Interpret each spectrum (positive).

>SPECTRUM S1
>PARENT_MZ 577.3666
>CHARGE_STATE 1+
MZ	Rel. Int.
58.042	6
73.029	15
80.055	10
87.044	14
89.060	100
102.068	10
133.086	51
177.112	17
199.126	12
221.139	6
By mass alone: 133.086 C6H13O3+, 89.060 C4H9O2+, 87.044 C4H7O2+, 73.029 C3H5O2+. No confident formula. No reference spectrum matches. RT = 194 s

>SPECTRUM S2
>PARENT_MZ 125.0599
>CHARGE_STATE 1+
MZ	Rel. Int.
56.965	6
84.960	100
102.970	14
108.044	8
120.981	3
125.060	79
Ion formula C7H9O2+; adduct and structure open. Possibly formed in the source. Some main peaks are unassigned, so the spectrum may be mixed. RT = 86 s

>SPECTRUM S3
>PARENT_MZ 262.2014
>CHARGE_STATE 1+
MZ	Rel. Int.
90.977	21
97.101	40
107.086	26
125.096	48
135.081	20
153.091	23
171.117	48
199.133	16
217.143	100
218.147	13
[M+NH4]+ of C13H24O4, probably Diethyl azelate, CCOC(=O)CCCCCCCC(=O)OCC. Class: Fatty Acyls. RT = 315 s.
Chance of each structure for C13H24O4 [M+NH4]+: 72% Diethyl azelate, CCOC(=O)CCCCCCCC(=O)OCC | 28% something else
Assigned peaks: 97.101: C7H13+ | 107.086: C8H11+ | 125.096: C8H13O+ | 135.081: C9H11O+ | 199.133: C11H19O3+ (*C(=O)CCCCCCCC(=O)OCC) | 217.143: C11H21O4+ (loss of C2H7N)

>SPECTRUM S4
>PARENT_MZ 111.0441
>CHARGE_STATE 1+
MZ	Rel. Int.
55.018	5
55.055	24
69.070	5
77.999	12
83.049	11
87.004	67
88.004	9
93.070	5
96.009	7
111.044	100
Ion formula C6H7O2+; adduct and structure open. Possibly formed in the source. RT = 162 s

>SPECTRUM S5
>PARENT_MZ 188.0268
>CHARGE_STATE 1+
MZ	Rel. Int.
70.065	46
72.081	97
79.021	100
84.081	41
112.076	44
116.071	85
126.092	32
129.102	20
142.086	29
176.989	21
No confident formula. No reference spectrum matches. RT = 18 s

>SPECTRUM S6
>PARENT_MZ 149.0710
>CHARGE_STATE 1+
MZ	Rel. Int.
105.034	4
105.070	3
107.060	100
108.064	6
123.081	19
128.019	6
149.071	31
Likely formula C8H8N2O ([M+H]+, ion C8H9N2O+). RT = 133 s.
Assigned peaks: 105.034: C7H5O+ (loss of CH4N2) | 107.060: C6H7N2+ (loss of C2H2O) | 149.071: C8H9N2O+ (precursor)

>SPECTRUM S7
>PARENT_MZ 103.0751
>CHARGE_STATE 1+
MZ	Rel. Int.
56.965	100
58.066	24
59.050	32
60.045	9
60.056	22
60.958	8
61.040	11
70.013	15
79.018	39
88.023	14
Best ion formula, uncertain: C5H11O2+. Some main peaks are unassigned, so the spectrum may be mixed. RT = 298 s

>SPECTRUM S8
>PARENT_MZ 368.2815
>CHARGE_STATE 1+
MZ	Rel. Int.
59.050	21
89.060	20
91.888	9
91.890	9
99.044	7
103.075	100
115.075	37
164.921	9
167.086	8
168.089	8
By mass alone: 115.075 C6H11O2+, 103.075 C5H11O2+, 99.044 C5H7O2+, 89.060 C4H9O2+, 59.050 C3H7O+. No confident formula. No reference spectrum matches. RT = 283 s

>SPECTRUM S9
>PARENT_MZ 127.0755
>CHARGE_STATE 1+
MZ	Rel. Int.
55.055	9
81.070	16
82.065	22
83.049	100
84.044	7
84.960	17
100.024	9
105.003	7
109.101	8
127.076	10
Ion formula C7H11O2+; adduct and structure open. This scan alone may not settle the call. RT = 196 s.
Chance of each structure for C7H10O2 [M+H]+: 15% 5-methyl-3-oxohex-4-enal, CC(C)=CC(=O)CC=O | 7% ethenyl 3-methylbut-2-enoate, C=COC(=O)C=C(C)C | 78% something else
Assigned peaks: 55.055: C4H7+ (loss of C3H4O2) | 81.070: C6H9+ (loss of CH2O2) | 83.049: C5H7O+ (loss of C2H4O) | 127.076: C7H11O2+ (precursor)

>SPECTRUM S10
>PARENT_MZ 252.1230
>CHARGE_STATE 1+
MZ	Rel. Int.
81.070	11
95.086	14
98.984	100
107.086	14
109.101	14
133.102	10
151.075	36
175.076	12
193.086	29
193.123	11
Likely formula C13H14O4 ([M+NH4]+, ion C13H18NO4+). RT = 275 s.
Assigned peaks: 81.070: C6H9+ | 95.086: C7H11+ | 107.086: C8H11+ | 109.101: C8H13+ | 133.102: C10H13+ | 151.075: C9H11O2+ | 175.076: C11H11O2+ (loss of C2H7NO2) | 193.086: C11H13O3+ (loss of C2H5NO) | 193.123: C12H17O2+ (loss of CHNO2)

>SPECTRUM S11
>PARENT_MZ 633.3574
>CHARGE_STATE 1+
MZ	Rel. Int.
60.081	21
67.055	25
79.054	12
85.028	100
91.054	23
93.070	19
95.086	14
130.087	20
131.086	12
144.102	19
By mass alone: 144.102 C7H14NO2+, 131.086 C10H11+, 130.087 C6H12NO2+, 95.086 C7H11+, 93.070 C7H9+, 91.054 C7H7+, 85.028 C4H5O2+, 79.054 C6H7+, 67.055 C5H7+, 60.081 C3H10N+. Tentative formulas, best first: C34H53N2O7S+ 0.25. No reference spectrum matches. RT = 283 s

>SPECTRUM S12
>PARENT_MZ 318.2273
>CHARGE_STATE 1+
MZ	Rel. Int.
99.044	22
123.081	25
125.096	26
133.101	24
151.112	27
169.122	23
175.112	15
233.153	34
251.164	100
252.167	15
Likely formula C16H28O5 ([M+NH4]+, ion C16H32NO5+). RT = 215 s.
Assigned peaks: 99.044: C5H7O2+ | 123.081: C8H11O+ | 125.096: C8H13O+ | 133.101: C10H13+ | 151.112: C10H15O+ | 169.122: C10H17O2+ | 233.153: C15H21O2+ (loss of CH11NO3) | 251.164: C15H23O3+ (loss of CH9NO2)

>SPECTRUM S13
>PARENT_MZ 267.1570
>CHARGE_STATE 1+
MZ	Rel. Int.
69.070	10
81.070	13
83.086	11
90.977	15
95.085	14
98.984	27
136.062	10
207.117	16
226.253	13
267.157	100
Best ion formula, uncertain: C13H24NaO4+. Another ion of the same compound would help confirm this. RT = 315 s.
Assigned peaks: 69.070: C5H9+ | 81.070: C6H9+ | 83.086: C6H11+ | 95.085: C7H11+ | 267.157: C13H24NaO4+ (precursor)

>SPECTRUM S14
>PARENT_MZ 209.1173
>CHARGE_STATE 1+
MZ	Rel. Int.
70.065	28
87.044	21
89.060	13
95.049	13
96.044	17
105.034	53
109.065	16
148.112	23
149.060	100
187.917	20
By mass alone: 148.112 C10H14N+, 109.065 C7H9O+, 95.049 C6H7O+, 89.060 C4H9O2+, 87.044 C4H7O2+, 70.065 C4H8N+. No confident formula. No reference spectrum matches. RT = 65 s

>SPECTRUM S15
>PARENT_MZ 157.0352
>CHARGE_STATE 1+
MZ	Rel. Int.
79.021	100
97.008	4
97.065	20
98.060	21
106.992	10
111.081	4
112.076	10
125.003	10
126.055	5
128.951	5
Best ion formula, uncertain: C4H13O2S2+. RT = 50 s.
Assigned peaks: 79.021: C2H7OS+ (loss of C2H6OS)

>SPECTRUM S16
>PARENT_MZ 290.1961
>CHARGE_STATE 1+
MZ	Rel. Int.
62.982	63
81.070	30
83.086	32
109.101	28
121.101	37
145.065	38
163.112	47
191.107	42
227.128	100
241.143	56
Best ion formula, uncertain: C14H28NO5+. RT = 272 s.
Assigned peaks: 81.070: C6H9+ | 83.086: C6H11+ | 109.101: C8H13+ | 121.101: C9H13+ | 145.065: C10H9O+ | 163.112: C11H15O+ | 191.107: C12H15O2+ (loss of C2H13NO3) | 227.128: C12H19O4+ (loss of C2H9NO) | 241.143: C13H21O4+ (loss of CH7NO)

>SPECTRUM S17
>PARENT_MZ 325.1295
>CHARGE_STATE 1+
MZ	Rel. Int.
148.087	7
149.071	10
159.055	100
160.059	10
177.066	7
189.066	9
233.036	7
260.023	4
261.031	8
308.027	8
Likely formula C17H16N4O3 ([M+H]+, ion C17H17N4O3+). RT = 89 s.
Chance of each structure for C17H16N4O3 [M+H]+: 8% Cn1cnc2cc(C(=O)N(CCC(=O)O)c3ccccn3)ccc21 | 8% CCN(C(=O)c1ccc2c(c1)nc(C(=O)O)n2C)c1ccccn1 (in silico) | 84% something else
Assigned peaks: 148.087: C8H10N3+ | 149.071: C8H9N2O+ | 159.055: C9H7N2O+ | 177.066: C9H9N2O2+ | 189.066: C10H9N2O2+

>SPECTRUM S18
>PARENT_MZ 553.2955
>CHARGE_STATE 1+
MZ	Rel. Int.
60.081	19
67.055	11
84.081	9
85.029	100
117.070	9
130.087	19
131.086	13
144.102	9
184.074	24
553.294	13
By mass alone: 144.102 C7H14NO2+, 131.086 C10H11+, 130.087 C6H12NO2+, 117.070 C9H9+, 85.029 C4H5O2+, 84.081 C5H10N+, 67.055 C5H7+, 60.081 C3H10N+. Tentative formulas, best first: C28H45N2O7S+ 0.17. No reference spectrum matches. RT = 242 s

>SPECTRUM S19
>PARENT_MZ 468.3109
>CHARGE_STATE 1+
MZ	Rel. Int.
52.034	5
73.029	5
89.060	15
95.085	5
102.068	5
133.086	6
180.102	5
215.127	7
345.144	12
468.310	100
Best ion formula, uncertain: C29H42NO4+. RT = 209 s.
Assigned peaks: 73.029: C3H5O2+ | 95.085: C7H11+ | 180.102: C10H14NO2+ | 215.127: C11H19O4+ | 468.310: C29H42NO4+ (precursor)

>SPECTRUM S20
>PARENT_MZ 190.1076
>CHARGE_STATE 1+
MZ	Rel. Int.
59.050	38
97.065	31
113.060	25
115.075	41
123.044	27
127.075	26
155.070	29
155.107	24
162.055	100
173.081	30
Likely formula C8H12O4 ([M+NH4]+, ion C8H16NO4+). RT = 122 s.
Assigned peaks: 59.050: C3H7O+ | 97.065: C6H9O+ (loss of C2H7NO3) | 113.060: C6H9O2+ (loss of C2H7NO2) | 115.075: C6H11O2+ (loss of C2H5NO2) | 123.044: C7H7O2+ (loss of CH9NO2) | 127.075: C7H11O2+ (loss of CH5NO2) | 155.070: C8H11O3+ (loss of H2O + NH3) | 173.081: C8H13O4+ (loss of NH3)

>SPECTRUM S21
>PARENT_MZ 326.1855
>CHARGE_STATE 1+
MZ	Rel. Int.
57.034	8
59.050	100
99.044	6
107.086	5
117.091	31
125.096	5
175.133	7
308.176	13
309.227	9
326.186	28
Losses from the precursor: H2O to 308.176. By mass alone: 117.091 C6H13O2+, 107.086 C8H11+, 99.044 C5H7O2+, 59.050 C3H7O+, 57.034 C3H5O+. Tentative formulas, best first: C19H24N3O2+ 0.28. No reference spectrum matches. RT = 186 s

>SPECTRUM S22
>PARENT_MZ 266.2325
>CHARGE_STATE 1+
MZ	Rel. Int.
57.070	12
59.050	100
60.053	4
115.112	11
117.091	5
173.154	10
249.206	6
[M+NH4]+ of C13H28O4; a weak lead is Tri(propylene glycol) butyl ether, CCCCOCC(C)OCC(C)OCC(C)O or something close to it. Class: Organooxygen compounds. RT = 247 s.
Chance of each structure for C13H28O4 [M+NH4]+: 37% Tri(propylene glycol) butyl ether, CCCCOCC(C)OCC(C)OCC(C)O | 14% 3-[3-(3-butoxypropoxy)propoxy]propan-1-ol, CCCCOCCCOCCCOCCCO | 49% something else
Assigned peaks: 57.070: C4H9+ | 59.050: C3H7O+ | 115.112: C7H15O+ | 117.091: C6H13O2+ | 173.154: C10H21O2+ (loss of C3H11NO2) | 249.206: C13H29O4+ (loss of NH3)

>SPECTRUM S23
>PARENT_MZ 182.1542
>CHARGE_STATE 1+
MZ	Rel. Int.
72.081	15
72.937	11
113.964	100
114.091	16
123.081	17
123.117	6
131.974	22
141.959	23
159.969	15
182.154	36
Best ion formula, uncertain: C11H20NO+. Some main peaks are unassigned, so the spectrum may be mixed. RT = 225 s

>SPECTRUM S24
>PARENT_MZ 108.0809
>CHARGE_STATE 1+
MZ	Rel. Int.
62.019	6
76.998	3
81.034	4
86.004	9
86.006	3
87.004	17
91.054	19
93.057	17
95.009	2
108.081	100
Best ion formula, uncertain: C7H10N+. Possibly formed in the source. RT = 34 s

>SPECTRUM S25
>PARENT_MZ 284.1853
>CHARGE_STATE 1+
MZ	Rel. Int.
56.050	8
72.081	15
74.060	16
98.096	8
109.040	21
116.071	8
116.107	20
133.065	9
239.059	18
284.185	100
Best ion formula, uncertain: C15H26NO4+. RT = 104 s.
Assigned peaks: 56.050: C3H6N+ | 72.081: C4H10N+ | 74.060: C3H8NO+ | 98.096: C6H12N+ | 116.071: C5H10NO2+ | 116.107: C6H14NO+ | 133.065: C9H9O+ | 284.185: C15H26NO4+ (precursor)

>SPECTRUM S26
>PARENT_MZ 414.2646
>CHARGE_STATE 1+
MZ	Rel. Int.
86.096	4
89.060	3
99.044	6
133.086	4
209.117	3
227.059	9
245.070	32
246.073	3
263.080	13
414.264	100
By mass alone: 133.086 C6H13O3+, 99.044 C5H7O2+, 89.060 C4H9O2+, 86.096 C5H12N+. No confident formula. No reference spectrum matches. RT = 183 s

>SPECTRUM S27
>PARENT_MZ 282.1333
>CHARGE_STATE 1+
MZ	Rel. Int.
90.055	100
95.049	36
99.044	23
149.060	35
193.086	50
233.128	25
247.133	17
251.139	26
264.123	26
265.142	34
Likely formula C14H19NO5 ([M+H]+, ion C14H20NO5+). Class: Carboxylic acids and derivatives. RT = 157 s.
Assigned peaks: 90.055: C3H8NO2+ | 95.049: C6H7O+ | 99.044: C5H7O2+ | 149.060: C9H9O2+ | 193.086: C11H13O3+ (loss of C3H7NO2) | 264.123: C14H18NO4+ (loss of H2O)

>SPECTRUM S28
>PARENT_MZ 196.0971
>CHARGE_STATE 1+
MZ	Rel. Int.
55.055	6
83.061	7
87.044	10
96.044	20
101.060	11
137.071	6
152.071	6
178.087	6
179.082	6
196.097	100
Likely formula C10H13NO3 ([M+H]+, ion C10H14NO3+). RT = 20 s.
Assigned peaks: 55.055: C4H7+ | 87.044: C4H7O2+ | 96.044: C5H6NO+ | 101.060: C5H9O2+ (loss of C5H5NO) | 152.071: C8H10NO2+ (loss of C2H4O) | 178.087: C10H12NO2+ (loss of H2O) | 196.097: C10H14NO3+ (precursor)

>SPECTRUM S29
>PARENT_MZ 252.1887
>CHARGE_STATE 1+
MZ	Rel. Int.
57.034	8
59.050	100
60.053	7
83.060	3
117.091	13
Likely formula C12H26O5 ([M+H]+, ion C12H27O5+). Class: Organooxygen compounds. What was isolated is the M+1 isotope of that ion. RT = 168 s

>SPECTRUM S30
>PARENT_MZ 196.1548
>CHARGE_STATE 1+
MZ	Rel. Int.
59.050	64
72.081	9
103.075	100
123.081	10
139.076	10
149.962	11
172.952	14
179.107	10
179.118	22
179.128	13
[M+NH4]+ of C8H18O4; best candidate, uncertain: 2-(2-(2-ethoxyethoxy)ethoxy)ethanol, COCCOCCOCCOC. RT = 119 s.
Chance of each structure for C8H18O4 [M+NH4]+: 58% 2-(2-(2-ethoxyethoxy)ethoxy)ethanol, COCCOCCOCCOC | 42% something else
Assigned peaks: 59.050: C3H7O+ | 103.075: C5H11O2+ (loss of C3H11NO2) | 179.128: C8H19O4+ (loss of NH3)

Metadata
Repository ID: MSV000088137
